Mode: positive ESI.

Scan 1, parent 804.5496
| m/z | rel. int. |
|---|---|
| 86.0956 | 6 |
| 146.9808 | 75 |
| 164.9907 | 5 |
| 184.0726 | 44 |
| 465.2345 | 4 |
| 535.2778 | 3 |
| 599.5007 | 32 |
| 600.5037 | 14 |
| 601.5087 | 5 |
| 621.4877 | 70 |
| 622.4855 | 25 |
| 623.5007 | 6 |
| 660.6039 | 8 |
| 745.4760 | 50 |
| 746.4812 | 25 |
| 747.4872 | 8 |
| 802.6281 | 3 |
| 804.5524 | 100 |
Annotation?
A weak lead: PC 36:4, C44H80NO8P, [M+Na]+. (p = 0.51). Retention 565 s.
Peak formulas, by exact mass: 804.5524: C44H80NNaO8P+ precursor; 746.4812: C41H72NaO8P+•; 745.4760: C41H71NaO8P+ (C3H9N lost); 660.6039: C43H80O4+•; 535.2778: C27H45NaO7P+; 146.9808: C2H5NaO4P+; 86.0956: C5H12N+

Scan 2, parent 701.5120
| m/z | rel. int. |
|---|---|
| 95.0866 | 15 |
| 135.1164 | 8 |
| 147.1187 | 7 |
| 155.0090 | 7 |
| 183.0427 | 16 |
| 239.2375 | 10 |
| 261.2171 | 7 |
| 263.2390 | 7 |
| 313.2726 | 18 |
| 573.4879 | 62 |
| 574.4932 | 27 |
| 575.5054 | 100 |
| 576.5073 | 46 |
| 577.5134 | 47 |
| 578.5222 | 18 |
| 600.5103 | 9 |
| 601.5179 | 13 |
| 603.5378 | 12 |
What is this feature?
[M+H]+ of C39H73O8P; a weak lead is CCCCCC=CCC=CCCCCCCCC(=O)OCC(COP(=O)(O)OCC)OC(=O)CCCCCCCCCCCCCCC or something close to it. Likely class: Glycerophospholipids. (p = 0.52). Retention 584 s.
Peak formulas, by exact mass: 601.5179: C39H69O4+ (H5O4P lost); 575.5054: C37H67O4+ (C2H7O4P lost); 573.4879: C37H65O4+ (C2H9O4P lost); 313.2726: C19H37O3+; 239.2375: C16H31O+; 183.0427: C12H7O2+; 155.0090: C3H8O5P+; 135.1164: C10H15+
Chance of each structure for C39H73O8P [M+H]+: 1-palmitoyl-2-linoleoyl-glycero-3-phosphoethanol, CCCCCC=CCC=CCCCCCCCC(=O)OC(COC(=O)CCCCCCCCCCCCCCC)COP(=O)(O)OCC 30%; CCCCCC=CCC=CCCCCCCCC(=O)OCC(COP(=O)(O)OCC)OC(=O)CCCCCCCCCCCCCCC 14%; CCCCCC=CCCCCCCCC(=O)OCC(COP(=O)(O)OCC)OC(=O)CCCCCCCC=CCCCCCCCCC 6%; CCCCCCCC=CCCCCCCCC(=O)OCC(COP(=O)(O)OCC)OC(=O)CCCCCCCC=CCCCCCCC 5%; other 45%

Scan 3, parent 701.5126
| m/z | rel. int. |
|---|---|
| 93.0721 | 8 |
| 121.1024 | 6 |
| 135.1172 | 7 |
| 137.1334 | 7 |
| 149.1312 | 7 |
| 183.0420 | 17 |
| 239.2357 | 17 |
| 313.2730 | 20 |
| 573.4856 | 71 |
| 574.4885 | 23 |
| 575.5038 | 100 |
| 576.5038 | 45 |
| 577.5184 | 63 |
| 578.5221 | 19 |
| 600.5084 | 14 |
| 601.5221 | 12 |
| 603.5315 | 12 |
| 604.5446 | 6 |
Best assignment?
[M+H]+ of C39H73O8P; a weak lead is CCCCCC=CCC=CCCCCCCCC(=O)OCC(COP(=O)(O)OCC)OC(=O)CCCCCCCCCCCCCCC or something close to it. Likely class: Glycerophospholipids. (p = 0.52). Retention 592 s.
Peak formulas, by exact mass: 603.5315: C39H71O4+ (H3PO4 lost); 600.5084: C39H68O4+•; 577.5184: C37H69O4+ (C2H5O4P lost); 575.5038: C37H67O4+ (C2H7O4P lost); 573.4856: C37H65O4+ (C2H9O4P lost); 313.2730: C19H37O3+; 239.2357: C16H31O+; 183.0420: C5H12O5P+; 149.1312: C11H17+; 135.1172: C10H15+
Chance of each structure for C39H73O8P [M+H]+: 1-palmitoyl-2-linoleoyl-glycero-3-phosphoethanol, CCCCCC=CCC=CCCCCCCCC(=O)OC(COC(=O)CCCCCCCCCCCCCCC)COP(=O)(O)OCC 30%; CCCCCC=CCC=CCCCCCCCC(=O)OCC(COP(=O)(O)OCC)OC(=O)CCCCCCCCCCCCCCC 14%; CCCCCC=CCCCCCCCC(=O)OCC(COP(=O)(O)OCC)OC(=O)CCCCCCCC=CCCCCCCCCC 6%; CCCCCCCC=CCCCCCCCC(=O)OCC(COP(=O)(O)OCC)OC(=O)CCCCCCCC=CCCCCCCC 5%; other 45%

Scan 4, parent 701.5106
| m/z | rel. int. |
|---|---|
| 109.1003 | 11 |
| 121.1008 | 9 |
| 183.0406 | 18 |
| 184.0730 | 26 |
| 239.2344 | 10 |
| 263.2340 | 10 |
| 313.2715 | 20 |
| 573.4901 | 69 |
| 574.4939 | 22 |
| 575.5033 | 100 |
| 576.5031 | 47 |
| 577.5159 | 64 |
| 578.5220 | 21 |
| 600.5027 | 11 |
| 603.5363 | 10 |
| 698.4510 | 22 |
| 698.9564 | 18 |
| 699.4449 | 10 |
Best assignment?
[M+H]+ of C39H73O8P; a weak lead is CCCCCC=CCC=CCCCCCCCC(=O)OCC(COP(=O)(O)OCC)OC(=O)CCCCCCCCCCCCCCC or something close to it. Likely class: Glycerophospholipids. (p = 0.51). Retention 596 s.
Peak formulas, by exact mass: 603.5363: C39H71O4+ (H3PO4 lost); 577.5159: C37H69O4+ (C2H5O4P lost); 575.5033: C37H67O4+ (C2H7O4P lost); 313.2715: C19H37O3+; 184.0730: C9H12O4+•; 183.0406: C5H12O5P+; 121.1008: C9H13+; 109.1003: C8H13+
Chance of each structure for C39H73O8P [M+H]+: 1-palmitoyl-2-linoleoyl-glycero-3-phosphoethanol, CCCCCC=CCC=CCCCCCCCC(=O)OC(COC(=O)CCCCCCCCCCCCCCC)COP(=O)(O)OCC 30%; CCCCCC=CCC=CCCCCCCCC(=O)OCC(COP(=O)(O)OCC)OC(=O)CCCCCCCCCCCCCCC 14%; CCCCCC=CCCCCCCCC(=O)OCC(COP(=O)(O)OCC)OC(=O)CCCCCCCC=CCCCCCCCCC 6%; CCCCCCCC=CCCCCCCCC(=O)OCC(COP(=O)(O)OCC)OC(=O)CCCCCCCC=CCCCCCCC 5%; other 45%

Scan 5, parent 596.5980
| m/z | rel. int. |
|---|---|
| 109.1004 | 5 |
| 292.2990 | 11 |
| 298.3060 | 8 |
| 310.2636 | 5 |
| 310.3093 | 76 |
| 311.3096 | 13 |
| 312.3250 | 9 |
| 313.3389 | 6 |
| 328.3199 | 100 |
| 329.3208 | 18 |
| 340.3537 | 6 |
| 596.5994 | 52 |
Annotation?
A weak lead: Cer 38:0;O2, C38H77NO3, [M+H]+. (p = 0.65). Retention 605 s.
Peak formulas, by exact mass: 596.5994: C38H78NO3+ precursor; 328.3199: C20H42NO2+; 312.3250: C20H42NO+; 310.3093: C20H40NO+; 292.2990: C20H38N+; 109.1004: C8H13+

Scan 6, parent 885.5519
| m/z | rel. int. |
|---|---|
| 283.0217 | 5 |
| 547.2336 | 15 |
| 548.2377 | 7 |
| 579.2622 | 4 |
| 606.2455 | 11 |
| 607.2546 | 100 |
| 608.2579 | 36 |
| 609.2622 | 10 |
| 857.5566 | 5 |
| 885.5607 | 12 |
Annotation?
Ion C55H73N4O6+, likely [M+H]+ of C55H72N4O6; structure open. Likely class: Tetrapyrroles and derivatives. (p = 0.88). Retention 606 s.
Peak formulas, by exact mass: 857.5566: C54H73N4O5+ (CO lost); 607.2546: C35H35N4O6+; 606.2455: C35H34N4O6+•; 547.2336: C33H31N4O4+
Chance of each structure for C55H72N4O6 [M+H]+: C=CC1=C(C)C2=NC1=CC1=NC(=C(CC)C1=CO)C=c1[nH]c3c(c1C)C(=O)C(C(=O)OC)C=3C1=NC(=C2)C(C)C1CCC(=O)OCC=C(C)CCCC(C)CCCC(C)CCCC(C)C 30%; C=CC1=C(C)C2=NC1=CC1=NC(=CC3=NC4=C(C5=NC(=C2)C(C)C5CCC(=O)OCC=C(C)CCCC(C)CCCC(C)CCCC(C)C)C(O)(C(=O)OC)C(=O)C4=C3C)C(CC)=C1C 7%; C=CC1=C2C=C3N=C(C=c4[nH]c5c(c4C)C(=O)C(C(=O)OC)C=5C4=NC(=CC(=N2)C1=CO)C(C)C4CCC(=O)OCC=C(C)CCCC(C)CCCC(C)CCCC(C)C)C(CC)=C3C 4%; other 59%

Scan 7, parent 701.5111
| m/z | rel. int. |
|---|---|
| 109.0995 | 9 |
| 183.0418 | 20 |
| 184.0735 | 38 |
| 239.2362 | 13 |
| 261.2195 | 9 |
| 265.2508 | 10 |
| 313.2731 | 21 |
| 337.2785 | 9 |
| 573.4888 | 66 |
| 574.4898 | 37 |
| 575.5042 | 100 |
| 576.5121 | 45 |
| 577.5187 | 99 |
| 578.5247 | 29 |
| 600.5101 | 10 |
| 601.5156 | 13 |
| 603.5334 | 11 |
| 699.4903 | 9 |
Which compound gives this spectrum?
Precursor loses H3PO4 to 603.5334. Retention 608 s.

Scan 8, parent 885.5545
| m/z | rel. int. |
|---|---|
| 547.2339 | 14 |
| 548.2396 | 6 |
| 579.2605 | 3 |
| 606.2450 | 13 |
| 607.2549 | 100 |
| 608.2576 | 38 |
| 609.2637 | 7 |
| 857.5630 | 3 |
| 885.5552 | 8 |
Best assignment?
Ion C55H73N4O6+, likely [M+H]+ of C55H72N4O6; structure open. Likely class: Tetrapyrroles and derivatives. (p = 0.89). Retention 609 s.
Peak formulas, by exact mass: 885.5552: C55H73N4O6+ precursor; 607.2549: C35H35N4O6+; 606.2450: C35H34N4O6+•; 547.2339: C33H31N4O4+
Chance of each structure for C55H72N4O6 [M+H]+: C=CC1=C(C)C2=NC1=CC1=NC(=C(CC)C1=CO)C=c1[nH]c3c(c1C)C(=O)C(C(=O)OC)C=3C1=NC(=C2)C(C)C1CCC(=O)OCC=C(C)CCCC(C)CCCC(C)CCCC(C)C 30%; C=CC1=C(C)C2=NC1=CC1=NC(=CC3=NC4=C(C5=NC(=C2)C(C)C5CCC(=O)OCC=C(C)CCCC(C)CCCC(C)CCCC(C)C)C(O)(C(=O)OC)C(=O)C4=C3C)C(CC)=C1C 7%; C=CC1=C2C=C3N=C(C=c4[nH]c5c(c4C)C(=O)C(C(=O)OC)C=5C4=NC(=CC(=N2)C1=CO)C(C)C4CCC(=O)OCC=C(C)CCCC(C)CCCC(C)CCCC(C)C)C(CC)=C3C 4%; other 59%

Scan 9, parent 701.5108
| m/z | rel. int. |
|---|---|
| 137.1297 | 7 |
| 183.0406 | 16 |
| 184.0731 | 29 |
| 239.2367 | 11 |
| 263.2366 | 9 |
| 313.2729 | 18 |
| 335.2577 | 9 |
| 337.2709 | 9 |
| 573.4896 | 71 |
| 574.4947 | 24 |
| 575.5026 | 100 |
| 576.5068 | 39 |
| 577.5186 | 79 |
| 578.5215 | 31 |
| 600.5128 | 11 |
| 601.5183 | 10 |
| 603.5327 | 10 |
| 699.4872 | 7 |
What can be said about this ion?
[M+H]+ of C39H73O8P; a weak lead is CCCCCC=CCC=CCCCCCCCC(=O)OCC(COP(=O)(O)OCC)OC(=O)CCCCCCCCCCCCCCC or something close to it. Likely class: Glycerophospholipids. (p = 0.52). Retention 609 s.
Peak formulas, by exact mass: 603.5327: C39H71O4+ (H3PO4 lost); 601.5183: C39H69O4+ (H5O4P lost); 600.5128: C39H68O4+•; 577.5186: C37H69O4+ (C2H5O4P lost); 575.5026: C37H67O4+ (C2H7O4P lost); 573.4896: C37H65O4+ (C2H9O4P lost); 337.2709: C21H37O3+; 335.2577: C21H35O3+; 313.2729: C19H37O3+; 263.2366: C18H31O+; 239.2367: C16H31O+; 184.0731: C9H12O4+•; 183.0406: C5H12O5P+
Chance of each structure for C39H73O8P [M+H]+: 1-palmitoyl-2-linoleoyl-glycero-3-phosphoethanol, CCCCCC=CCC=CCCCCCCCC(=O)OC(COC(=O)CCCCCCCCCCCCCCC)COP(=O)(O)OCC 30%; CCCCCC=CCC=CCCCCCCCC(=O)OCC(COP(=O)(O)OCC)OC(=O)CCCCCCCCCCCCCCC 14%; CCCCCC=CCCCCCCCC(=O)OCC(COP(=O)(O)OCC)OC(=O)CCCCCCCC=CCCCCCCCCC 6%; CCCCCCCC=CCCCCCCCC(=O)OCC(COP(=O)(O)OCC)OC(=O)CCCCCCCC=CCCCCCCC 5%; other 45%

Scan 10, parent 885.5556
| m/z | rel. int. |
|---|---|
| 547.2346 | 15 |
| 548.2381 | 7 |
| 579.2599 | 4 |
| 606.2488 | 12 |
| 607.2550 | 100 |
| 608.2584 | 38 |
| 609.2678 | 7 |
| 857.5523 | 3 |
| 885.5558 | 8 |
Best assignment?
Ion C55H73N4O6+, likely [M+H]+ of C55H72N4O6; structure open. Likely class: Tetrapyrroles and derivatives. (p = 0.90). Retention 611 s.
Peak formulas, by exact mass: 885.5558: C55H73N4O6+ precursor; 609.2678: C35H37N4O6+; 607.2550: C35H35N4O6+; 606.2488: C35H34N4O6+•; 579.2599: C34H35N4O5+; 547.2346: C33H31N4O4+
Chance of each structure for C55H72N4O6 [M+H]+: C=CC1=C(C)C2=NC1=CC1=NC(=C(CC)C1=CO)C=c1[nH]c3c(c1C)C(=O)C(C(=O)OC)C=3C1=NC(=C2)C(C)C1CCC(=O)OCC=C(C)CCCC(C)CCCC(C)CCCC(C)C 30%; C=CC1=C(C)C2=NC1=CC1=NC(=CC3=NC4=C(C5=NC(=C2)C(C)C5CCC(=O)OCC=C(C)CCCC(C)CCCC(C)CCCC(C)C)C(O)(C(=O)OC)C(=O)C4=C3C)C(CC)=C1C 7%; C=CC1=C2C=C3N=C(C=c4[nH]c5c(c4C)C(=O)C(C(=O)OC)C=5C4=NC(=CC(=N2)C1=CO)C(C)C4CCC(=O)OCC=C(C)CCCC(C)CCCC(C)CCCC(C)C)C(CC)=C3C 4%; other 59%

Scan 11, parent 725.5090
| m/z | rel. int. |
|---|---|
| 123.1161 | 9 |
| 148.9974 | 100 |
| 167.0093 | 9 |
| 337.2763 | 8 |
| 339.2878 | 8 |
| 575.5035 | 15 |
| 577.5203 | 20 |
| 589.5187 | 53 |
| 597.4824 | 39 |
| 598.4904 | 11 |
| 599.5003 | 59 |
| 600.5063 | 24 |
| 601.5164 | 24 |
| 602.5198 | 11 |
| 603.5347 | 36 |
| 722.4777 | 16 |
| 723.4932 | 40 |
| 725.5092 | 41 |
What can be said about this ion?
Ion C39H75NaO8P+, likely [M+Na]+ of C39H75O8P; structure open. Likely class: Glycerophospholipids. (p = 0.94). Retention 611 s.
Peak formulas, by exact mass: 725.5092: C39H75NaO8P+ precursor; 601.5164: C37H70NaO4+ (C2H5O4P lost); 599.5003: C37H68NaO4+ (C2H7O4P lost); 577.5203: C37H69O4+ (C2H6NaO4P lost); 575.5035: C37H67O4+ (C2H8NaO4P lost); 148.9974: C2H7NaO4P+; 123.1161: C9H15+
Chance of each structure for C39H75O8P [M+Na]+: 1-palmitoyl-2-oleoyl-glycero-3-phosphoethanol, CCCCCCCCC=CCCCCCCCC(=O)OC(COC(=O)CCCCCCCCCCCCCCC)COP(=O)(O)OCC 30%; CCCCCCCCC=CCCCCCCCC(=O)OCC(COP(=O)(O)OCC)OC(=O)CCCCCCCCCCCCCCC 11%; other 59%

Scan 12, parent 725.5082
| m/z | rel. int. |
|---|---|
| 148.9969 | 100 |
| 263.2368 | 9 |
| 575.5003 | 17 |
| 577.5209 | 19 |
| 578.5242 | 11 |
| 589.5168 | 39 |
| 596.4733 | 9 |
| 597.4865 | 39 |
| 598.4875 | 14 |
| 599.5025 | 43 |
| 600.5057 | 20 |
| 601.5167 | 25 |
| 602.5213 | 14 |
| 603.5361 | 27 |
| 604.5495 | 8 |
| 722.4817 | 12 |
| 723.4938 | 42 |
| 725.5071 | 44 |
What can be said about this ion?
Ion C39H75NaO8P+, likely [M+Na]+ of C39H75O8P; structure open. Likely class: Glycerophospholipids. (p = 0.94). Retention 612 s.
Peak formulas, by exact mass: 725.5071: C39H75NaO8P+ precursor; 601.5167: C37H70NaO4+ (C2H5O4P lost); 599.5025: C37H68NaO4+ (C2H7O4P lost); 577.5209: C37H69O4+ (C2H6NaO4P lost); 263.2368: C18H31O+; 148.9969: C2H7NaO4P+
Chance of each structure for C39H75O8P [M+Na]+: 1-palmitoyl-2-oleoyl-glycero-3-phosphoethanol, CCCCCCCCC=CCCCCCCCC(=O)OC(COC(=O)CCCCCCCCCCCCCCC)COP(=O)(O)OCC 30%; CCCCCCCCC=CCCCCCCCC(=O)OCC(COP(=O)(O)OCC)OC(=O)CCCCCCCCCCCCCCC 11%; other 59%

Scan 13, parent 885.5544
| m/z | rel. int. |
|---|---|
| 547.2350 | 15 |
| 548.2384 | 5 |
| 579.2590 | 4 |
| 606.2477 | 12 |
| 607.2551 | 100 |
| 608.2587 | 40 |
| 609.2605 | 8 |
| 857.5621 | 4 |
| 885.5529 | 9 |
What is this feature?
Ion C55H73N4O6+, likely [M+H]+ of C55H72N4O6; structure open. Likely class: Tetrapyrroles and derivatives. (p = 0.90). Retention 617 s.
Peak formulas, by exact mass: 885.5529: C55H73N4O6+ precursor; 607.2551: C35H35N4O6+; 606.2477: C35H34N4O6+•; 547.2350: C33H31N4O4+
Chance of each structure for C55H72N4O6 [M+H]+: C=CC1=C(C)C2=NC1=CC1=NC(=C(CC)C1=CO)C=c1[nH]c3c(c1C)C(=O)C(C(=O)OC)C=3C1=NC(=C2)C(C)C1CCC(=O)OCC=C(C)CCCC(C)CCCC(C)CCCC(C)C 30%; C=CC1=C(C)C2=NC1=CC1=NC(=CC3=NC4=C(C5=NC(=C2)C(C)C5CCC(=O)OCC=C(C)CCCC(C)CCCC(C)CCCC(C)C)C(O)(C(=O)OC)C(=O)C4=C3C)C(CC)=C1C 7%; C=CC1=C2C=C3N=C(C=c4[nH]c5c(c4C)C(=O)C(C(=O)OC)C=5C4=NC(=CC(=N2)C1=CO)C(C)C4CCC(=O)OCC=C(C)CCCC(C)CCCC(C)CCCC(C)C)C(CC)=C3C 4%; other 59%

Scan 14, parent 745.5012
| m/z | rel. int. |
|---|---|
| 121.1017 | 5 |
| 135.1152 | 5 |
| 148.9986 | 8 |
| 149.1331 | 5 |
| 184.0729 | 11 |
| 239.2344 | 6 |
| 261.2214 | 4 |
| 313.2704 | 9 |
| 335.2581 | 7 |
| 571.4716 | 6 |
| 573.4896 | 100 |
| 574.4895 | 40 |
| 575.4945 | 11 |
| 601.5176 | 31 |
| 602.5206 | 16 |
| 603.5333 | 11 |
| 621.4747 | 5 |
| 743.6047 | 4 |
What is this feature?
Ion C40H74O10P+, likely [M+H]+ of C40H73O10P; structure open. Likely class: Glycerophospholipids. (p = 0.82). Retention 619 s.
Peak formulas, by exact mass: 621.4747: C37H65O7+ (C3H9O3P lost); 603.5333: C39H71O4+ (CH3O6P lost); 601.5176: C39H69O4+ (CH5O6P lost); 573.4896: C37H65O4+ (C3H9O6P lost); 571.4716: C37H63O4+ (C3H11O6P lost); 335.2581: C21H35O3+; 261.2214: C18H29O+; 184.0729: C9H12O4+•; 148.9986: C4H6O4P+; 121.1017: C9H13+

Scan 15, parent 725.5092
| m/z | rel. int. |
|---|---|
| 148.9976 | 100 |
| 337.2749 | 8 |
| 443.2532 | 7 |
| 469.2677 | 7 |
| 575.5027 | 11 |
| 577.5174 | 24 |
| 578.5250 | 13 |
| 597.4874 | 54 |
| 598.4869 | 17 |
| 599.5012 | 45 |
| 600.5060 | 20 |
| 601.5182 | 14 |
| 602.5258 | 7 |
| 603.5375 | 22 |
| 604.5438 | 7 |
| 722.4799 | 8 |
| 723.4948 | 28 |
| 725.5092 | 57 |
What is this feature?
Ion C39H75NaO8P+, likely [M+Na]+ of C39H75O8P; structure open. Likely class: Glycerophospholipids. (p = 0.96). Retention 642 s.
Peak formulas, by exact mass: 725.5092: C39H75NaO8P+ precursor; 601.5182: C37H70NaO4+ (C2H5O4P lost); 599.5012: C37H68NaO4+ (C2H7O4P lost); 469.2677: C23H43NaO6P+; 337.2749: C21H37O3+; 148.9976: C2H7NaO4P+
Chance of each structure for C39H75O8P [M+Na]+: 1-palmitoyl-2-oleoyl-glycero-3-phosphoethanol, CCCCCCCCC=CCCCCCCCC(=O)OC(COC(=O)CCCCCCCCCCCCCCC)COP(=O)(O)OCC 30%; CCCCCCCCC=CCCCCCCCC(=O)OCC(COP(=O)(O)OCC)OC(=O)CCCCCCCCCCCCCCC 11%; other 59%

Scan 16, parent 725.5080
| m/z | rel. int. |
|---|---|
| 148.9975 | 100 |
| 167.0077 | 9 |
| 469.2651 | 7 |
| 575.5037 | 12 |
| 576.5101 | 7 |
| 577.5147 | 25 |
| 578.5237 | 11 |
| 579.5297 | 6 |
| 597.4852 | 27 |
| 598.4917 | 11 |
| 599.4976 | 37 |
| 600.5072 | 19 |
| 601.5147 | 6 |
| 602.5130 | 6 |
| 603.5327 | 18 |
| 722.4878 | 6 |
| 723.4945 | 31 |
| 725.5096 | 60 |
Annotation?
Ion C39H75NaO8P+, likely [M+Na]+ of C39H75O8P; structure open. Likely class: Glycerophospholipids. (p = 0.98). Retention 667 s.
Peak formulas, by exact mass: 725.5096: C39H75NaO8P+ precursor; 603.5327: C37H72NaO4+ (C2H3O4P lost); 601.5147: C37H70NaO4+ (C2H5O4P lost); 599.4976: C37H68NaO4+ (C2H7O4P lost); 575.5037: C37H67O4+ (C2H8NaO4P lost); 469.2651: C23H43NaO6P+; 167.0077: C2H9NaO5P+; 148.9975: C2H7NaO4P+
Chance of each structure for C39H75O8P [M+Na]+: 1-palmitoyl-2-oleoyl-glycero-3-phosphoethanol, CCCCCCCCC=CCCCCCCCC(=O)OC(COC(=O)CCCCCCCCCCCCCCC)COP(=O)(O)OCC 30%; CCCCCCCCC=CCCCCCCCC(=O)OCC(COP(=O)(O)OCC)OC(=O)CCCCCCCCCCCCCCC 11%; other 59%

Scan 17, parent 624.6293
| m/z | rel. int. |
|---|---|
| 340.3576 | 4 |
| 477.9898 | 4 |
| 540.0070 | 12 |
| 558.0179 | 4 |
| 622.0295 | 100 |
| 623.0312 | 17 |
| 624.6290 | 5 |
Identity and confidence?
Best ion formula, uncertain: C40H82NO3+. Some main peaks are unassigned, so the spectrum may be mixed. Retention 673 s.

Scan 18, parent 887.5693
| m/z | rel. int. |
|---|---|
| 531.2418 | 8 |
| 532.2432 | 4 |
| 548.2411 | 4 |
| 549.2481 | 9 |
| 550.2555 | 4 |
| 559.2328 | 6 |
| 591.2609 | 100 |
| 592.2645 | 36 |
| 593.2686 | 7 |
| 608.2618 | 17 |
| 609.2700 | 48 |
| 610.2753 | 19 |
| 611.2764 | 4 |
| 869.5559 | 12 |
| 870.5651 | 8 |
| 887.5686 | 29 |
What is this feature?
Best ion formula, uncertain: C55H75N4O6+. This spectrum alone may not be enough to confirm it. (p = 0.63). Retention 688 s.
Peak formulas, by exact mass: 887.5686: C55H75N4O6+ precursor; 869.5559: C55H73N4O5+ (H2O lost); 609.2700: C35H37N4O6+; 608.2618: C35H36N4O6+•; 591.2609: C35H35N4O5+; 559.2328: C34H31N4O4+; 550.2555: C35H36NO5+; 549.2481: C33H33N4O4+
Chance of each structure for C55H74N4O6 [M+H]+: Bacteriochlorophyll B, CC=C1c2cc3[nH]c4c(c3C)C(=O)C(C(=O)OC)c4c3nc(cc4[nH]c(cc(n2)C1C)c(C(C)=O)c4C)C(C)C3CCC(=O)OCC=C(C)CCCC(C)CCCC(C)CCCC(C)C 10%; C=Cc1c2[nH]c(c1C)C=C1NC(=C3c4[nH]c(c(C)c4C(=O)C3C(=O)OC)C=c3[nH]c(c(C=O)c3CC)=C2)C(CCC(=O)OCC=C(C)CCCC(C)CCCC(C)CCCC(C)C)C1C 3%; other 87%

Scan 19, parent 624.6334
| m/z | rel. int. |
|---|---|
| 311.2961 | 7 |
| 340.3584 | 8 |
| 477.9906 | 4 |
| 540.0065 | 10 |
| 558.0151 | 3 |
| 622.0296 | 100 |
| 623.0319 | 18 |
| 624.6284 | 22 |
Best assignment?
Best ion formula, uncertain: C40H82NO3+. Some main peaks are unassigned, so the spectrum may be mixed. Retention 703 s.

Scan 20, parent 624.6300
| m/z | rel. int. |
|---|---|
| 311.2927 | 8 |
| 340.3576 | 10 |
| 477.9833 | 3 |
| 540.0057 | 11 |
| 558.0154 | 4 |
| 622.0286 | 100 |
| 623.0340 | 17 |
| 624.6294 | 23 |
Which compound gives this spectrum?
Best ion formula, uncertain: C40H82NO3+. Some main peaks are unassigned, so the spectrum may be mixed. Retention 705 s.

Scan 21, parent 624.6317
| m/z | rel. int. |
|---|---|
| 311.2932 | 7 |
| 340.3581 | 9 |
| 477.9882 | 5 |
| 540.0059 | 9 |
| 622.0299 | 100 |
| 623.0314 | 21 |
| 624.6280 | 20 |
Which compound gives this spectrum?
Best ion formula, uncertain: C40H82NO3+. Some main peaks are unassigned, so the spectrum may be mixed. Retention 708 s.

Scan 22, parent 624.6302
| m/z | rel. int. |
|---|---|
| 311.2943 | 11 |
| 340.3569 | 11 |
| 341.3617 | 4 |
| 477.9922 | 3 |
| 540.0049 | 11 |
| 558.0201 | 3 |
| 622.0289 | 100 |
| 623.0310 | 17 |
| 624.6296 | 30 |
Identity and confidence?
Best ion formula, uncertain: C40H82NO3+. Some main peaks are unassigned, so the spectrum may be mixed. Retention 713 s.

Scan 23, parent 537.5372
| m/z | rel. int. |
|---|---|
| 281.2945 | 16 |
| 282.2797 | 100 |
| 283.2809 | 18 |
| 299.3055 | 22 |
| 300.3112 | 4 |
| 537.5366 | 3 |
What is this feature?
[M+H]+ of C34H68N2O2; a weak lead is N-[2-(hexadecanoylamino)ethyl]hexadecanamide, CCCCCCCCCCCCCCCC(=O)NCCNC(=O)CCCCCCCCCCCCCCC or something close to it. Likely class: Fatty Acyls. (p = 0.68). Retention 718 s.
Peak formulas, by exact mass: 537.5366: C34H69N2O2+ precursor; 299.3055: C18H39N2O+; 282.2797: C18H36NO+; 281.2945: C18H37N2+
Chance of each structure for C34H68N2O2 [M+H]+: N-[2-(hexadecanoylamino)ethyl]hexadecanamide, CCCCCCCCCCCCCCCC(=O)NCCNC(=O)CCCCCCCCCCCCCCC 68%; other 32%

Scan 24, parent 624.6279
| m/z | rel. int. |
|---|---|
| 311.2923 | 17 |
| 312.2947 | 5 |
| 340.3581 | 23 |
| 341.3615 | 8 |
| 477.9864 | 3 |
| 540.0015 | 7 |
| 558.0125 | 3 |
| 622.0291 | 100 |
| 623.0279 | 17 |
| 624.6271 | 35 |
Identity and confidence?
Best ion formula, uncertain: C40H82NO3+. Some main peaks are unassigned, so the spectrum may be mixed. Retention 734 s.

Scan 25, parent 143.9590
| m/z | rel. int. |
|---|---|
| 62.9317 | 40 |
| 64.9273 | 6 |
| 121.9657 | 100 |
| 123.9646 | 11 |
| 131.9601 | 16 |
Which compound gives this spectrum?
Likely inorganic or metal-containing ion. (p = 0.80). Retention 746 s.

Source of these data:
Source given for the study: food metagenome
Instrument: maXis
Material: Yogurt_fruit_variety_whole_milk
Extract: ethanol-water (19:1)
Setting: solid material, frozen
Method: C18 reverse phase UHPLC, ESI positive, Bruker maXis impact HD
Food category: food_source_complex
Data set: GFOP - Food - Beverage - Data set 1
Repository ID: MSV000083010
